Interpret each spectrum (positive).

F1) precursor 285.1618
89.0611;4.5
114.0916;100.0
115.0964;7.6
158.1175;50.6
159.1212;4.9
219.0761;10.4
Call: Ranked ion formulas (unconfirmed): C14H25N2O2S+ (52% of fragment height). Eluted at 100 s.

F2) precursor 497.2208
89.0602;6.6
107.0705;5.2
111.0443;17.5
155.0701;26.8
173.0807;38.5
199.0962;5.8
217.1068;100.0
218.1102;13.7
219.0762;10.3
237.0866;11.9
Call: Low-mass fragments fit 107.0705 C4H11O3+, 89.0602 C4H9O2+. Eluted at 143 s.

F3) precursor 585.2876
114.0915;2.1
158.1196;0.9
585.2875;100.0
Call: The ion is C24H50KO13+. Another ion of the same compound would help confirm this. Eluted at 155 s.

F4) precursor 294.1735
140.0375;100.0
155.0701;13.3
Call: Tentatively 2-[decanoyl(methyl)amino]ethanesulfonic acid, CCCCCCCCCC(=O)N(C)CCS(=O)(=O)O (C13H27NO4S, [M+H]+). Class: Fatty Acyls. Eluted at 255 s.
Assigned peaks: 140.0375 C3H10NO3S+
Candidates for C13H27NO4S [M+H]+, with the chance of each: 2-[decanoyl(methyl)amino]ethanesulfonic acid, CCCCCCCCCC(=O)N(C)CCS(=O)(=O)O 54%; something else 46%

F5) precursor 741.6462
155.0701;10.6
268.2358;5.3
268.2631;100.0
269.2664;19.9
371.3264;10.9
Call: Best ion formula, uncertain: C42H85N4O6+. Eluted at 321 s.
Assigned peaks: 268.2631 C17H34NO+; 371.3264 C21H43N2O3+
Candidates for C21H42N2O3 [2M+H]+, with the chance of each: Myristamidopropyl betaine, CCCCCCCCCCCCCC(=O)NCCC[N+](C)(C)CC(=O)[O-] 30%; something else 70%

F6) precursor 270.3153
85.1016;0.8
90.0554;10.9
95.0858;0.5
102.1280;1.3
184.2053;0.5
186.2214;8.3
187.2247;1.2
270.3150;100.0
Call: The ion is C18H40N+. May be an in-source fragment. Eluted at 361 s.

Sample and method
Species: Homo sapiens
MS platform: Q Exactive
Study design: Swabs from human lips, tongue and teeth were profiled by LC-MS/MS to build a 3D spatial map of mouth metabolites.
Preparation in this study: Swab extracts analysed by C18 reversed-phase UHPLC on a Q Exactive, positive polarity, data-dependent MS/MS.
Material: mouth swab
Method: C18 RP-UHPLC, Q Exactive, positive mode
Project: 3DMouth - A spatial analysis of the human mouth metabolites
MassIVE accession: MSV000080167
